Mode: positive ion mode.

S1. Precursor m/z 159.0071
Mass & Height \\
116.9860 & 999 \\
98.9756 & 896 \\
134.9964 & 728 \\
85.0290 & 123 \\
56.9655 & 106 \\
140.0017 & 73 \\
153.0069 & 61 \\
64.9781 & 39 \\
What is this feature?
Reads as inorganic or metal-containing ion. Retention time: 369 s.

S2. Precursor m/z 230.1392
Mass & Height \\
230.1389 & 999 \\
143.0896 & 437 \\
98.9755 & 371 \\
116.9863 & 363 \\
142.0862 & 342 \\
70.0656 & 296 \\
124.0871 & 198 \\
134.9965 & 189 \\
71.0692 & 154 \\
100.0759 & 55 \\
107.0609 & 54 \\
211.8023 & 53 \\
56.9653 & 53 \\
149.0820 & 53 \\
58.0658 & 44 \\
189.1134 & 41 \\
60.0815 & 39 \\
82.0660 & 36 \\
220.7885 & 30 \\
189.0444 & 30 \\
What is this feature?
Tentative composition C12H16N5+. This spectrum alone may not be enough to confirm it. Retention time: 381 s.

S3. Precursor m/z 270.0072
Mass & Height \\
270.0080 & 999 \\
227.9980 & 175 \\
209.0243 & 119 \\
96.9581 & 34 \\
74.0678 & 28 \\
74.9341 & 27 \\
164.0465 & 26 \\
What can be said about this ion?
Neutral losses: C2H2O to 227.9980. Candidate ion formulas, none certain: C12H10Cl2NO2+ 0.49. Retention time: 367 s.

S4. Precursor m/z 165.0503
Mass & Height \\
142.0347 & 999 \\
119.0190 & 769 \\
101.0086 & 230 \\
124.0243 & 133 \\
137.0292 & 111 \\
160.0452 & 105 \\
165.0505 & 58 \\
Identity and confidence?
Likely magnesium adduct ion: MgC6H9N2O2+. Retention time: 353 s.

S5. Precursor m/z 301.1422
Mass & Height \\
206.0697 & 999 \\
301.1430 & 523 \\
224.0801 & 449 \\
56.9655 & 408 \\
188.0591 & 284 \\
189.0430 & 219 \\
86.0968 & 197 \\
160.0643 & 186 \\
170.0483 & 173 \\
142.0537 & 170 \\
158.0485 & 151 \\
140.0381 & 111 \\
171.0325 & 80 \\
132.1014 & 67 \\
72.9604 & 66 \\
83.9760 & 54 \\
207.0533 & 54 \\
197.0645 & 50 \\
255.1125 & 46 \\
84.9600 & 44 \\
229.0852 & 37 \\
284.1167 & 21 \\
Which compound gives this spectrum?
Likely calcium adduct ion: CaC12H25N2O4+. Retention time: 356 s.

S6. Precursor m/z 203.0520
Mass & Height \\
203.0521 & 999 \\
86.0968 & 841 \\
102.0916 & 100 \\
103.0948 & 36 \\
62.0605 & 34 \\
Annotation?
Unassigned. Retention time: 292 s.

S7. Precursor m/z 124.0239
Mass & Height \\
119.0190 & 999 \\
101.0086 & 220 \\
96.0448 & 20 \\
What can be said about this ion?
Likely magnesium adduct ion: MgC4H6NO2+. This scan alone may not settle the call. Retention time: 337 s.

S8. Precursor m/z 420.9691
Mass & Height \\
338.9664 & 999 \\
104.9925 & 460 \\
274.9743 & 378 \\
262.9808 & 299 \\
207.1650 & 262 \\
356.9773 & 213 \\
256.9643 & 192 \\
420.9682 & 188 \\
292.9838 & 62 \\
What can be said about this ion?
Reads as inorganic or metal-containing ion. Retention time: 379 s.

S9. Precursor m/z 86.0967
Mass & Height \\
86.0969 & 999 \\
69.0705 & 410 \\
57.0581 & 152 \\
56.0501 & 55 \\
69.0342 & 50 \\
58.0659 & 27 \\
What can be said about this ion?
Neutral losses: NH3 to 69.0705. By mass alone: 69.0705 C5H9+, 56.0501 C3H6N+. Retention time: 383 s.

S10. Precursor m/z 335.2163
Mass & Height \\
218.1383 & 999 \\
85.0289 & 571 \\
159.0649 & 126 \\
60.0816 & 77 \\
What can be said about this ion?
Candidate ion formulas, none certain: C15H31N2O6+ 0.69. If right, neutral C15H30N2O6, [M+H]+. If C15H31N2O6+: fragments: 218.1383 C10H20NO4+, 159.0649 C7H11O4+, 85.0289 C4H5O2+, 60.0816 C3H10N+. Retention time: 354 s.

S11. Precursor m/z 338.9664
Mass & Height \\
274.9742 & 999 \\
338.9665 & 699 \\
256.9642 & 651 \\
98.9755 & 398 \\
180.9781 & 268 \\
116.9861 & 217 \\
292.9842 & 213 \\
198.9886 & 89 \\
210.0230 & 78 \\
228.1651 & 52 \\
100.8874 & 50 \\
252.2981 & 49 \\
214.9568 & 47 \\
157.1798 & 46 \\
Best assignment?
Reads as inorganic or metal-containing ion. Retention time: 372 s.

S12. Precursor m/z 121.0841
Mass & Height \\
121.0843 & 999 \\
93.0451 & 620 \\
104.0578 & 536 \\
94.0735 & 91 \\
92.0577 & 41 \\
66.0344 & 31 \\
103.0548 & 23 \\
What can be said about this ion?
Neutral losses: NH3 to 104.0578, HCN to 94.0735. Retention time: 331 s.

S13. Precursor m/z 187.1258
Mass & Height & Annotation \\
88.0219 & 999 & C3H6NS+ loss of C6H13N \\
187.1252 & 403 & C9H19N2S+ (precursor) \\
83.0863 & 164 & C6H11+ \\
83.0613 & 73 & C4H7N2+ \\
109.0768 & 62 & C6H9N2+ loss of C3H10S \\
151.0870 & 59 &  \\
169.0990 & 48 &  \\
87.8987 & 45 &  \\
What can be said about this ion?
Tentative composition C9H19N2S+. Retention time: 296 s.
Chance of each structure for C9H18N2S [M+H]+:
3-butyl-2,3,6,7-tetrahydro-1,4-thiazepin-5-amine, CCCCC1CSCCC(N)=N1: 0.04
3-(2-methylpropyl)-2,3,6,7-tetrahydro-1,4-thiazepin-5-amine, CC(C)CC1CSCCC(N)=N1: 0.04
CSCC(N)=NC1CCCCC1 (in silico): 0.03
other: 0.89

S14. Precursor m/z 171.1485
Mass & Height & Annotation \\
171.1489 & 999 & C9H19N2O+ (precursor) \\
89.0714 & 799 & C3H9N2O+ loss of C6H10 \\
72.0450 & 686 & C3H6NO+ loss of C6H13N \\
62.9824 & 272 &  \\
83.0860 & 175 & C6H11+ from *C1CCCCC1 \\
127.9693 & 81 &  \\
55.0549 & 57 & C4H7+ \\
145.9799 & 55 &  \\
87.9776 & 18 &  \\
144.9958 & 16 &  \\
What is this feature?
Likely 3-Cyclohexyl-1,1-dimethylurea, CN(C)C(=O)NC1CCCCC1 (C9H18N2O, [M+H]+). Retention time: 359 s.
Chance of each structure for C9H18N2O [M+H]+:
3-Cyclohexyl-1,1-dimethylurea, CN(C)C(=O)NC1CCCCC1: 0.72
other: 0.28

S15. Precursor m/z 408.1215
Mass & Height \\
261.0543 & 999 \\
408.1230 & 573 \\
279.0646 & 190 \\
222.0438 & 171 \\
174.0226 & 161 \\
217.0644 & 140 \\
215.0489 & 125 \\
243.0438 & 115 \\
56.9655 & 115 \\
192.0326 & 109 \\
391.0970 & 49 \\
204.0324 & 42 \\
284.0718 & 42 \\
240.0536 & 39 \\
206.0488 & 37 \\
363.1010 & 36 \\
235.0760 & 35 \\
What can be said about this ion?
Candidate ion formulas, none certain: C18H22N3O6S+ 0.88. If right, neutral C18H21N3O6S, [M+H]+. If C18H22N3O6S+: peaks explained: 391.0970 C18H19N2O6S+, 222.0438 C7H12NO5S+, 204.0324 C7H10NO4S+, 192.0326 C6H10NO4S+, 174.0226 C6H8NO3S+. Retention time: 317 s.

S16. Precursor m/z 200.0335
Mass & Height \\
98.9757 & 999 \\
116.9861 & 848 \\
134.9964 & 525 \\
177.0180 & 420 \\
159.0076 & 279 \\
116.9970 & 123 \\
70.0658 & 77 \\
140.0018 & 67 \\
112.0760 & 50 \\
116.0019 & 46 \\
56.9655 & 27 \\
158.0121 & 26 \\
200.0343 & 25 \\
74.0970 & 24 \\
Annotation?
Likely calcium adduct ion: CaC5H10N3O3+. Retention time: 360 s.

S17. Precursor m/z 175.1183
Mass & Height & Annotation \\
70.0658 & 999 & C4H8N+ \\
175.1188 & 701 & C6H15N4O2+ (precursor) \\
116.0707 & 589 & C5H10NO2+ loss of CH5N3 \\
60.0563 & 499 &  \\
158.0597 & 416 &  \\
132.0443 & 391 &  \\
130.0973 & 232 & C5H12N3O+ loss of CH3NO \\
130.0649 & 230 &  \\
158.0919 & 192 & C6H12N3O2+ loss of NH3 \\
157.0760 & 176 &  \\
72.0813 & 49 & C4H10N+ \\
112.0868 & 48 & C5H10N3+ loss of CH5NO2 \\
69.0703 & 37 &  \\
137.9216 & 33 &  \\
133.1010 & 32 &  \\
61.0117 & 29 &  \\
147.0638 & 27 &  \\
Identity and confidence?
[M+H]+ of C6H14N4O2; a weak lead is Arginine, NC(N)=NCCCC(N)C(=O)O or something close to it. Retention time: 322 s.
Chance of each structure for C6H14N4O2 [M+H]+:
Arginine, NC(N)=NCCCC(N)C(=O)O: 0.33
other: 0.67

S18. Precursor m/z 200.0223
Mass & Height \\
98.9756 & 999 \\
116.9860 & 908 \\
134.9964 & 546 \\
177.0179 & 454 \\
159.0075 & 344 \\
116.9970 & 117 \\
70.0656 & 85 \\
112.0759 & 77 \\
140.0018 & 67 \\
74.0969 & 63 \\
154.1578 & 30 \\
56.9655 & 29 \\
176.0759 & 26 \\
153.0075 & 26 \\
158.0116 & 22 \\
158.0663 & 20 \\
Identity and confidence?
Reads as inorganic or metal-containing ion. Retention time: 360 s.

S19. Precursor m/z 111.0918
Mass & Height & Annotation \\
111.0918 & 999 & C6H11N2+ (precursor) \\
70.0658 & 167 & C4H8N+ loss of C2H3N \\
70.0406 & 130 &  \\
96.0686 & 62 &  \\
83.0608 & 46 & C4H7N2+ loss of C2H4 \\
68.0500 & 16 & C4H6N+ loss of C2H5N \\
93.0452 & 15 &  \\
What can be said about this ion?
Tentative composition C6H11N2+. Retention time: 331 s.

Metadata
Source: Homo sapiens
Instrument: Q-Exactive HF
Sample: time: before training; treatment: before mindfulness training (control)
Study: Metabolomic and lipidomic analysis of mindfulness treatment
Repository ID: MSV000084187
